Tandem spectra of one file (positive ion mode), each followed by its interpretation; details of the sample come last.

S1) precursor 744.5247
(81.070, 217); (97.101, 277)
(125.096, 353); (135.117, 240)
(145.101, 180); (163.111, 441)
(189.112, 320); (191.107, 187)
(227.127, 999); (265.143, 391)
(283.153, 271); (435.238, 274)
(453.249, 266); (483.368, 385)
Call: Fragment formulas: 265.143 C15H21O4+, 227.127 C12H19O4+, 163.111 C11H15O+. Best ion formula, uncertain: C40H74NO11+. tR 8.8 min.

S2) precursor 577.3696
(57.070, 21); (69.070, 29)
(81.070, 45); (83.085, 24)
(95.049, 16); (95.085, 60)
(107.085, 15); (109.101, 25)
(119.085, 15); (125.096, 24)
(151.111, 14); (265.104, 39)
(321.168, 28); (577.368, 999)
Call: Best ion formula, uncertain: C31H54NaO8+. tR 8.6 min.

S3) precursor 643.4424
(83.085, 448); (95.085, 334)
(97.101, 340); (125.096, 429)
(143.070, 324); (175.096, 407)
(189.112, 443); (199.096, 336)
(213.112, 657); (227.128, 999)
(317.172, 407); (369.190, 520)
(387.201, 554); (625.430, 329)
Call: Assigned ions: 387.201 C19H31O8+, 227.128 C12H19O4+, 213.112 C11H17O4+. Best ion formula, uncertain: C35H63O10+. tR 8.8 min.

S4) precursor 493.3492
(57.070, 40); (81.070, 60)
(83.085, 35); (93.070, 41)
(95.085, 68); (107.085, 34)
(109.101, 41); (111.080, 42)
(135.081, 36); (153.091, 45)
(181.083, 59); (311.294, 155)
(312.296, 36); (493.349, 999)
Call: Best ion formula, uncertain: C27H50NaO6+. This scan alone may not settle the call. (p = 0.73). tR 8.9 min.

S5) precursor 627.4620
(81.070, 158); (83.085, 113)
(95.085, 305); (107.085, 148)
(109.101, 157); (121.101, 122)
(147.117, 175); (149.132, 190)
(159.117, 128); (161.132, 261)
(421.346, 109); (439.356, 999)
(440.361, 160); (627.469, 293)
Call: Likely formula C39H62O6 ([M+H]+, ion C39H63O6+). This scan alone may not settle the call. (p = 0.82). tR 8.7 min.
Possible structures for C39H62O6 [M+H]+ (probability): C=C(C)C1CCC2(C(=O)OCC)CCC3(C)C(CCC4C5(C)CCC(OC(=O)CC(C)(C)CC(=O)O)C(C)(C)C5CCC43C)C12: 0.06; C=C(C)C1CCC2(C(=O)OCCC)CCC3(C)C(CCC4C5(C)CCC(OC(=O)CC(C)(C)C(=O)O)C(C)(C)C5CCC43C)C12: 0.05; CC1(C)CCC2(C(=O)O)CCC3(C)C(=CCC4C5(C)CCC(OC(=O)CCCCCCCC(=O)O)C(C)(C)C5CCC43C)C2C1 (in silico): 0.03; none of these: 0.86

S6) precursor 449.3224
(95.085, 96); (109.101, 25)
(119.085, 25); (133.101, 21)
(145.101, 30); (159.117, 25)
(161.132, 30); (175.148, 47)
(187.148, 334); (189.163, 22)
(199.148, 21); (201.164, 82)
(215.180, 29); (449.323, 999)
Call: Best ion formula, uncertain: C25H46NaO5+. This scan alone may not settle the call. (p = 0.76). tR 8.7 min.

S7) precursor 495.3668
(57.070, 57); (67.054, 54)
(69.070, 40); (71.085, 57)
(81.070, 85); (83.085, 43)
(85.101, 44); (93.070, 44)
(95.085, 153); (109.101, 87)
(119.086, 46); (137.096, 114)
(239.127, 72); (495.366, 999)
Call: Best ion formula, uncertain: C27H52NaO6+. tR 8.6 min.

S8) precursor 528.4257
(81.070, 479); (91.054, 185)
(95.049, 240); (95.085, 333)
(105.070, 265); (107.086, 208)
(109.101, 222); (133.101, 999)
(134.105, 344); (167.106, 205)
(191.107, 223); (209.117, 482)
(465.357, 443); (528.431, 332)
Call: Main product ions: 465.357 C28H49O5+, 209.117 C12H17O3+, 133.101 C10H13+, 81.070 C6H9+. Likely formula C30H54O6 ([M+NH4]+, ion C30H58NO6+). (p = 0.76). tR 8.9 min.

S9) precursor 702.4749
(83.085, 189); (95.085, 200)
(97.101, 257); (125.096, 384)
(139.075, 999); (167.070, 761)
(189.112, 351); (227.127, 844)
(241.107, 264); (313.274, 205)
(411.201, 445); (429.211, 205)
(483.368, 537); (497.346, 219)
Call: Best ion formula, uncertain: C37H68NO11+. tR 8.6 min.

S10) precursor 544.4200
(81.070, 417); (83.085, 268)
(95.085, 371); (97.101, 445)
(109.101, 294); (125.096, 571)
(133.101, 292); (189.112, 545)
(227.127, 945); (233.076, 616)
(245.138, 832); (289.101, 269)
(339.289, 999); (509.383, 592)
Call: Assigned ions: 509.383 C30H53O6+, 339.289 C21H39O3+, 245.138 C12H21O5+, 227.127 C12H19O4+. Best ion formula, uncertain: C30H58NO7+. tR 8.6 min.

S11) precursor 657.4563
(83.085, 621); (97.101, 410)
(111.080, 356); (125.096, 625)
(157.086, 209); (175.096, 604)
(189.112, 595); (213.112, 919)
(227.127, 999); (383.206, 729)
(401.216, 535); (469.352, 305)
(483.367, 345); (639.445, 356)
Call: Peaks explained: 383.206 C20H31O7+, 227.127 C12H19O4+, 213.112 C11H17O4+. Best ion formula, uncertain: C36H65O10+. tR 8.9 min.

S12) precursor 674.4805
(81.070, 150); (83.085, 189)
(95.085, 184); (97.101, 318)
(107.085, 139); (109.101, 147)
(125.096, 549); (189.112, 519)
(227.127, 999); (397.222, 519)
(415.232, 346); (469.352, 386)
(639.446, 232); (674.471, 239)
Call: Fragments: 469.352 C27H49O6+, 415.232 C21H35O8+, 227.127 C12H19O4+, 189.112 C9H17O4+. Best ion formula, uncertain: C36H68NO10+. tR 8.8 min.

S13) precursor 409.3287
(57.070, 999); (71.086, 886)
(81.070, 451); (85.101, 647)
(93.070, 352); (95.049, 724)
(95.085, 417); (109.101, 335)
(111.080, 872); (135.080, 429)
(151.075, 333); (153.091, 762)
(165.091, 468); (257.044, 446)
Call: Formula candidates: C23H46NaO4+ 0.08. Fragments with one fitting formula: 135.080 C9H11O+, 111.080 C7H11O+, 95.085 C7H11+, 95.049 C6H7O+, 85.101 C6H13+, 81.070 C6H9+, 71.086 C5H11+, 57.070 C4H9+. tR 8.7 min.

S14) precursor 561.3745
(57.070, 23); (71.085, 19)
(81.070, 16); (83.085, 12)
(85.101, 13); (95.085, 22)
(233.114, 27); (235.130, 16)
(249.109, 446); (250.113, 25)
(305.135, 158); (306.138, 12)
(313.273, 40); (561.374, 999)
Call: Best ion formula, uncertain: C31H54NaO7+. (p = 0.69). tR 8.9 min.

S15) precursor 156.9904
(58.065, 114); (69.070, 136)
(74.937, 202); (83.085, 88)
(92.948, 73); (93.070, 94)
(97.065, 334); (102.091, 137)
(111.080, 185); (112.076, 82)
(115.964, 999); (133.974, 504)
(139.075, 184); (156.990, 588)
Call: Reads as inorganic or metal-containing ion. This scan alone may not settle the call. (p = 0.78). tR 8.6 min.

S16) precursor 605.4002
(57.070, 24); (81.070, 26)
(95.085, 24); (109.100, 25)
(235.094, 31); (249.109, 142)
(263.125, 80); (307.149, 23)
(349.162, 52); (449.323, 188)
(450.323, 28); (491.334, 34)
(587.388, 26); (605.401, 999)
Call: Fragment formulas: 449.323 C25H46NaO5+, 349.162 C17H26NaO6+, 263.125 C13H20NaO4+, 249.109 C12H18NaO4+. Best ion formula, uncertain: C33H58NaO8+. (p = 0.59). tR 8.8 min.

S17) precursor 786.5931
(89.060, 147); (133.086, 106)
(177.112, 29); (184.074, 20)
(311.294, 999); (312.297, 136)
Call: Peaks explained: 311.294 C20H39O2+, 89.060 C4H9O2+. Tentatively CCCCCCCCCCCCCCCCCC(=O)OCCOCCOCCOCCOCCOCCOCCOCCOCCOCCOCCO or a related isomer (C40H80O13, [M+NH4]+). Class: Fatty Acyls. (p = 0.68). tR 8.9 min.
Possible structures for C40H80O13 [M+NH4]+ (probability): CCCCCCCCCCCCCCCCCC(=O)OCCOCCOCCOCCOCCOCCOCCOCCOCCOCCOCCO: 0.68; none of these: 0.32

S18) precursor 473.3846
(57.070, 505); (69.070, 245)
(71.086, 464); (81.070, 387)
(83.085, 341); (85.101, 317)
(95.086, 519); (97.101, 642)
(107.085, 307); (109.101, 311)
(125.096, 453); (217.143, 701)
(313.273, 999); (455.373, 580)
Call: Peaks explained: 313.273 C19H37O3+, 217.143 C11H21O4+. Best ion formula, uncertain: C27H53O6+. tR 8.6 min.

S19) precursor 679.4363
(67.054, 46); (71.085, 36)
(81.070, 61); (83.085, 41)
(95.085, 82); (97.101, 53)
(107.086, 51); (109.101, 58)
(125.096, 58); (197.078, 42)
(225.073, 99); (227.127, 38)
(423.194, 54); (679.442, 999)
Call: Best ion formula, uncertain: C36H64NaO10+. tR 8.7 min.

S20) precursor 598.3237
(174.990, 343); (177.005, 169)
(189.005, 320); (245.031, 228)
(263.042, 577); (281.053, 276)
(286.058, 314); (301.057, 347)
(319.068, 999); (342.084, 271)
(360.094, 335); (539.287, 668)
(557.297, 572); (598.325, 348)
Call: Unassigned. tR 8.6 min.

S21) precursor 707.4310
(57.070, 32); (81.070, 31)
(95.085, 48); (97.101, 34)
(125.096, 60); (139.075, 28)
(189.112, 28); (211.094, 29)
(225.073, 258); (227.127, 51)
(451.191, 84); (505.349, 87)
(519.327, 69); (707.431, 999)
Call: Best ion formula, uncertain: C37H64NaO11+. tR 8.6 min.

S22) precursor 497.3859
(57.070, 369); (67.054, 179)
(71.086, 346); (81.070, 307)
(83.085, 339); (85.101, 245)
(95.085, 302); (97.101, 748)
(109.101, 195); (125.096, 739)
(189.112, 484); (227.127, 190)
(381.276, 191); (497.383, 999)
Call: Fragments with one fitting formula: 109.101 C8H13+, 97.101 C7H13+, 95.085 C7H11+, 85.101 C6H13+, 83.085 C6H11+, 81.070 C6H9+, 71.086 C5H11+, 57.070 C4H9+. tR 8.9 min.

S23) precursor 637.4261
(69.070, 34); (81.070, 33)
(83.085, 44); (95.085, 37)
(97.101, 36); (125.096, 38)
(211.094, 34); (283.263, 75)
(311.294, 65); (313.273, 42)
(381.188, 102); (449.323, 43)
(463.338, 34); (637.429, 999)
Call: Likely formula C34H62O9 ([M+Na]+, ion C34H62NaO9+). This scan alone may not settle the call. (p = 0.82). tR 8.8 min.

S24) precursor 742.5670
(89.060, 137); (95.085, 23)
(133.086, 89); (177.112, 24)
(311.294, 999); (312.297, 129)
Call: Tentatively CCCCCCCCCCCCCCCCCC(=O)OCCOCCOCCOCCOCCOCCOCCOCCOCCOCCO or a related isomer (C38H76O12, [M+NH4]+). Class: Fatty Acyls. (p = 0.68). tR 8.9 min.
Possible structures for C38H76O12 [M+NH4]+ (probability): CCCCCCCCCCCCCCCCCC(=O)OCCOCCOCCOCCOCCOCCOCCOCCOCCOCCO: 0.68; none of these: 0.32

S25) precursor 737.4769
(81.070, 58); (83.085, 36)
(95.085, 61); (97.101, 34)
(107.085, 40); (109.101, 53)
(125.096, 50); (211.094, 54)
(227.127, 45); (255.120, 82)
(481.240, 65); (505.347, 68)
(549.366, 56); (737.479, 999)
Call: Fragments with one fitting formula: 109.101 C8H13+, 107.085 C8H11+, 97.101 C7H13+, 95.085 C7H11+, 83.085 C6H11+, 81.070 C6H9+. tR 8.8 min.

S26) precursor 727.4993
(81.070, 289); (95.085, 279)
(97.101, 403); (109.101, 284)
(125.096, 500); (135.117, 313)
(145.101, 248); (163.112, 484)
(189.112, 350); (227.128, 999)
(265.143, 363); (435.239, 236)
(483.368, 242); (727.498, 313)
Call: Peaks explained: 227.128 C12H19O4+, 163.112 C11H15O+, 97.101 C7H13+. Best ion formula, uncertain: C40H71O11+. (p = 0.59). tR 8.8 min.

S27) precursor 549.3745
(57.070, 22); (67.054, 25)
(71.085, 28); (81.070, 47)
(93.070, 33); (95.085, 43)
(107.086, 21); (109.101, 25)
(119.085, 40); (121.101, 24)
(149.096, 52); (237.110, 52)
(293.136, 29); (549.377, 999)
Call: Fragments: 237.110 C11H18NaO4+, 149.096 C10H13O+, 95.085 C7H11+, 81.070 C6H9+. Best ion formula, uncertain: C30H54NaO7+. (p = 0.72). tR 8.8 min.

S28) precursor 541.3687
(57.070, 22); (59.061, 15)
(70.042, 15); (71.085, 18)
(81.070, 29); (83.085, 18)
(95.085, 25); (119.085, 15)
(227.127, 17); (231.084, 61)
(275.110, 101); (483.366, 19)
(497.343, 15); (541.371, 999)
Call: Tentatively CCCCCCCCCCCCCCCCCC(=O)OCCOCCOCCOCCOCC(=O)O or a related isomer (C28H54O8, [M+Na]+). This scan alone may not settle the call. (p = 0.67). tR 8.9 min.
Possible structures for C28H54O8 [M+Na]+ (probability): CCCCCCCCCCCCCCCCCC(=O)OCCOCCOCCOCCOCC(=O)O: 0.67; none of these: 0.33

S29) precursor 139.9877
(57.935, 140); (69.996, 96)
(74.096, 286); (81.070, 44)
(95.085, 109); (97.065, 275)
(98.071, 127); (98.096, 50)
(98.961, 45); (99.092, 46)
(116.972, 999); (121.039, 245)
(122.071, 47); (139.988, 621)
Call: Reads as inorganic or metal-containing ion. This scan alone may not settle the call. (p = 0.78). tR 8.7 min.

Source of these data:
Source given for the study: built environment
Mass spectrometer: Q Exactive
Extract: 50% ethanol
Method: C18 positive ESI Q Exactive Plus
Project: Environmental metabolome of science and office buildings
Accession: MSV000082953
